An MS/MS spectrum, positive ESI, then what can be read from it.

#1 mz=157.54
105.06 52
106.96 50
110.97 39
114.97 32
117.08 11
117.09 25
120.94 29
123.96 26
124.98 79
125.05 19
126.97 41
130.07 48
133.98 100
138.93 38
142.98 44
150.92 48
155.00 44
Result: Reads as inorganic or metal-containing ion. Confidence 0.65. Observed at 31.0 min.

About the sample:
Species: Mus musculus
Mass spectrometer: maXis
Material: brain
Data set: Autism MIA mouse model 20140808
